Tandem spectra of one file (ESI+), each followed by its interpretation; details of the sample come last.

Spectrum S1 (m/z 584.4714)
133.086: 1.000 C6H13O3+
134.094: 0.096
135.079: 0.032
159.088: 0.033
160.041: 0.038
177.111: 0.615 C8H17O4+
178.116: 0.050
195.120: 0.090
197.160: 0.036
221.141: 0.114 C13H19NO2+•
247.108: 0.045
251.031: 0.035
265.162: 0.052
269.097: 0.032
279.077: 0.056
281.130: 0.036
282.221: 0.032
282.275: 0.062
283.171: 0.113
300.148: 0.047
327.204: 0.133
340.141: 0.037
371.225: 0.809
372.227: 0.137
373.235: 0.053
545.279: 0.036
558.014: 0.049
581.262: 0.050
What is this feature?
[M+NH4]+ of C30H62O9; a weak lead is CCCCCCCCCCCCCCOCCOCCOCCOCCOCCOCCOCCOCCO or something close to it. A better scan would help confirm this. Estimated probability 0.65. Retention time: 594 s.
Chance of each structure for C30H62O9 [M+NH4]+: CCCCCCCCCCCCCCOCCOCCOCCOCCOCCOCCOCCOCCO, p=0.65 | not listed, p=0.35

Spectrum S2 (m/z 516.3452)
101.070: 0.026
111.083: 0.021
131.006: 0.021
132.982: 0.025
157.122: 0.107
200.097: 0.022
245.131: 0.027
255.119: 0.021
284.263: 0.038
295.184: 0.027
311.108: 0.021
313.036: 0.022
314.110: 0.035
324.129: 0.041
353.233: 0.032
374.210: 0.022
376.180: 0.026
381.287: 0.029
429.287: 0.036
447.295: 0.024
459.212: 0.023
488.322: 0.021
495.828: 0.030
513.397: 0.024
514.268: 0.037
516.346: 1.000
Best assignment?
Small ions: 157.122 C9H17O2+, 101.070 C4H9N2O+. Retention time: 599 s.

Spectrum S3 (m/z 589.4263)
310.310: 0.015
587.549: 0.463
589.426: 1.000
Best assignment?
Ion formula probably C30H62NaO9+. Another ion of the same compound would help confirm this. Retention time: 601 s.

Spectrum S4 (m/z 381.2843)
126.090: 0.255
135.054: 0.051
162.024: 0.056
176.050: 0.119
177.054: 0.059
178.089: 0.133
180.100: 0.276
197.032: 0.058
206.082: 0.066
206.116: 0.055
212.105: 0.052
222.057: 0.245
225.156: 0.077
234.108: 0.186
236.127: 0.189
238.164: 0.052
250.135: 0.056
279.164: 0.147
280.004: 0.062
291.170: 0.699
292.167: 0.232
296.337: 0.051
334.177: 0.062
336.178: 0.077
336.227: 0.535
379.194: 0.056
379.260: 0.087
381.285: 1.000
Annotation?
C20H37N4O3+; most likely C20H36N4O3 as [M+H]+. No structure assigned. Retention time: 601 s.

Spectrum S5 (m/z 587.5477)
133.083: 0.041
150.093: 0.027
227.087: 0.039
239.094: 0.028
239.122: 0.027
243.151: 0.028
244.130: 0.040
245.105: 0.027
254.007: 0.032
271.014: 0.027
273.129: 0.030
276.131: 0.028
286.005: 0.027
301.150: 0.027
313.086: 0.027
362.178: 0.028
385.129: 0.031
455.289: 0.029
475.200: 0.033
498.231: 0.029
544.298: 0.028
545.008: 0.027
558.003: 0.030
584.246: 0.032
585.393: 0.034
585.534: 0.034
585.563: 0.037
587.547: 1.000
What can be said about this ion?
Ion formula C36H72N2NaO2+; adduct and structure open. Another ion of the same compound would help confirm this. Retention time: 604 s.

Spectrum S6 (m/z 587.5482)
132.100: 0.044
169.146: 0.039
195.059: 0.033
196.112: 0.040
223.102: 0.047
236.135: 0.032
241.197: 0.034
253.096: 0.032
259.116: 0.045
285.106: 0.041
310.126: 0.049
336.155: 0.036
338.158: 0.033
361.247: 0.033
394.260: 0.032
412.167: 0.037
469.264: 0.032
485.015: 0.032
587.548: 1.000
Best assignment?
Ion formula C36H72N2NaO2+; adduct and structure open. Another ion of the same compound would help confirm this. Retention time: 612 s.

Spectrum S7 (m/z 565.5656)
176.063: 0.035
183.122: 0.037
195.082: 0.093
200.996: 0.045
230.123: 0.035
244.079: 0.047
281.294: 0.283 C18H37N2+
282.279: 1.000 C18H36NO+
283.283: 0.170
284.289: 0.064
299.267: 0.064
299.301: 0.166
300.309: 0.075
303.158: 0.036
309.298: 0.035
309.329: 0.333
310.309: 1.000 C20H40NO+
311.316: 0.205
321.126: 0.046
327.339: 0.197
328.335: 0.115
367.141: 0.050
393.166: 0.037
401.224: 0.038
402.181: 0.037
421.252: 0.038
562.352: 0.040
Identity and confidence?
[M+H]+ of C36H72N2O2; probably N-[2-(hexadecanoylamino)ethyl]octadecanamide, CCCCCCCCCCCCCCCCCC(=O)NCCNC(=O)CCCCCCCCCCCCCCC or a near isomer. A better scan would help confirm this. Estimated probability 0.74. Retention time: 615 s.
Chance of each structure for C36H72N2O2 [M+H]+: N-[2-(hexadecanoylamino)ethyl]octadecanamide, CCCCCCCCCCCCCCCCCC(=O)NCCNC(=O)CCCCCCCCCCCCCCC, p=0.74 | not listed, p=0.26

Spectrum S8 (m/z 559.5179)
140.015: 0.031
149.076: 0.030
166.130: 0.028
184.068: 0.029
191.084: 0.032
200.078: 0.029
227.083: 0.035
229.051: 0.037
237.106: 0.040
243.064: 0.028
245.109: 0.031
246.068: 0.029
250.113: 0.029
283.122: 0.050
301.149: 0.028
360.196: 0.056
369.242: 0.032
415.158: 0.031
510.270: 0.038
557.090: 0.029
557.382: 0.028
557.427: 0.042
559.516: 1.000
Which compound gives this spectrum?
Ion formula C34H68N2NaO2+; adduct and structure open. Another ion of the same compound would help confirm this. Retention time: 616 s.

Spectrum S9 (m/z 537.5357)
256.264: 0.056
281.294: 0.248 C18H37N2+
282.278: 1.000 C18H36NO+
283.281: 0.165
299.305: 0.204 C18H39N2O+
300.311: 0.045
309.105: 0.030
311.293: 0.042 C20H39O2+
497.265: 0.032
What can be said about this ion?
[M+H]+ of C34H68N2O2; a weak lead is N-[2-(hexadecanoylamino)ethyl]hexadecanamide, CCCCCCCCCCCCCCCC(=O)NCCNC(=O)CCCCCCCCCCCCCCC or something close to it. Estimated probability 0.65. Retention time: 616 s.
Chance of each structure for C34H68N2O2 [M+H]+: N-[2-(hexadecanoylamino)ethyl]hexadecanamide, CCCCCCCCCCCCCCCC(=O)NCCNC(=O)CCCCCCCCCCCCCCC, p=0.65 | not listed, p=0.35

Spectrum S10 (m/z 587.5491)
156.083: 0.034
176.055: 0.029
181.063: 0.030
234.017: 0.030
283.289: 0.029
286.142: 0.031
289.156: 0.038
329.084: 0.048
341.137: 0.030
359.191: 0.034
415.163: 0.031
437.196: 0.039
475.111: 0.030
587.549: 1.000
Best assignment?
Ion formula probably C36H72N2NaO2+. Another ion of the same compound would help confirm this. Retention time: 617 s.

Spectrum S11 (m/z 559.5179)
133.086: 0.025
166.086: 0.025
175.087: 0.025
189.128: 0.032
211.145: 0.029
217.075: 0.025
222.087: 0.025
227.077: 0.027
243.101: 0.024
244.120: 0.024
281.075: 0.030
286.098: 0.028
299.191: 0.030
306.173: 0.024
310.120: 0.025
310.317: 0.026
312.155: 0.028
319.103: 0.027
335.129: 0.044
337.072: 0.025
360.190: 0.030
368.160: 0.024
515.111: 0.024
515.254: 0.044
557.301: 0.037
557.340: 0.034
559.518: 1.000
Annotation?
Ion formula C34H68N2NaO2+; adduct and structure open. Another ion of the same compound would help confirm this. Retention time: 617 s.

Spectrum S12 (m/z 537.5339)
256.258: 0.044
281.293: 0.207
282.278: 1.000 C18H36NO+
283.279: 0.190
284.296: 0.037
299.307: 0.187
300.309: 0.055
311.292: 0.054
Annotation?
[M+H]+ of C34H68N2O2; a weak lead is N-[2-(hexadecanoylamino)ethyl]hexadecanamide, CCCCCCCCCCCCCCCC(=O)NCCNC(=O)CCCCCCCCCCCCCCC or something close to it. A better scan would help confirm this. Estimated probability 0.59. Retention time: 617 s.
Chance of each structure for C34H68N2O2 [M+H]+: N-[2-(hexadecanoylamino)ethyl]hexadecanamide, CCCCCCCCCCCCCCCC(=O)NCCNC(=O)CCCCCCCCCCCCCCC, p=0.59 | not listed, p=0.41

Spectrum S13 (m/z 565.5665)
109.100: 0.049 C8H13+
118.088: 0.041
119.085: 0.041 C9H11+
151.106: 0.042
163.128: 0.047
183.110: 0.056
184.077: 0.048
215.088: 0.043
230.118: 0.043
245.117: 0.046
246.082: 0.043
247.082: 0.047
251.176: 0.041
281.292: 0.178
282.278: 0.985 C18H36NO+
283.279: 0.181
299.303: 0.124
300.305: 0.113
309.326: 0.172 C20H41N2+
310.310: 1.000 C20H40NO+
311.314: 0.213
312.319: 0.091
319.240: 0.041
327.336: 0.076 C20H43N2O+
328.108: 0.043
356.126: 0.044
392.215: 0.046
563.361: 0.052
Best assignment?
[M+H]+ of C36H72N2O2; a weak lead is N-[2-(hexadecanoylamino)ethyl]octadecanamide, CCCCCCCCCCCCCCCCCC(=O)NCCNC(=O)CCCCCCCCCCCCCCC or something close to it. A better scan would help confirm this. Estimated probability 0.68. Retention time: 620 s.
Chance of each structure for C36H72N2O2 [M+H]+: N-[2-(hexadecanoylamino)ethyl]octadecanamide, CCCCCCCCCCCCCCCCCC(=O)NCCNC(=O)CCCCCCCCCCCCCCC, p=0.68 | not listed, p=0.32

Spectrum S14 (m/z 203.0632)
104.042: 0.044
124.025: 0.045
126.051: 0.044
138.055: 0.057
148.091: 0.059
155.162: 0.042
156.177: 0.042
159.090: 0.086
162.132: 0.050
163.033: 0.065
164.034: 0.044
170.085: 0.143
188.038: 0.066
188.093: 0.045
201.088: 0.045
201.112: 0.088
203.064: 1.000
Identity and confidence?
Ion formula C11H11N2S+; adduct and structure open. A better scan would help confirm this. Retention time: 622 s.

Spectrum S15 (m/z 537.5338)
281.294: 0.150 C18H37N2+
282.279: 1.000 C18H36NO+
283.281: 0.207
299.305: 0.150 C18H39N2O+
300.311: 0.038
What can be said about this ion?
[M+H]+ of C34H68N2O2; a weak lead is N-[2-(hexadecanoylamino)ethyl]hexadecanamide, CCCCCCCCCCCCCCCC(=O)NCCNC(=O)CCCCCCCCCCCCCCC or something close to it. Estimated probability 0.68. Retention time: 624 s.
Chance of each structure for C34H68N2O2 [M+H]+: N-[2-(hexadecanoylamino)ethyl]hexadecanamide, CCCCCCCCCCCCCCCC(=O)NCCNC(=O)CCCCCCCCCCCCCCC, p=0.68 | not listed, p=0.32

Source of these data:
Source: Cutibacterium acnes
Acquired on: maXis
Study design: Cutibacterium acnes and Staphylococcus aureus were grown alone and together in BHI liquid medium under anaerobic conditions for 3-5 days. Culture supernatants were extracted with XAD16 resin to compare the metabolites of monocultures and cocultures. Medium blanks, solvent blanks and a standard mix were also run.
Setting: anaerobic culture
Medium: BHI liquid medium
Method: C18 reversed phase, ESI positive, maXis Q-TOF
Material: culture supernatant XAD16 extract
Treatment: monoculture
Strain: KPA171202
Project: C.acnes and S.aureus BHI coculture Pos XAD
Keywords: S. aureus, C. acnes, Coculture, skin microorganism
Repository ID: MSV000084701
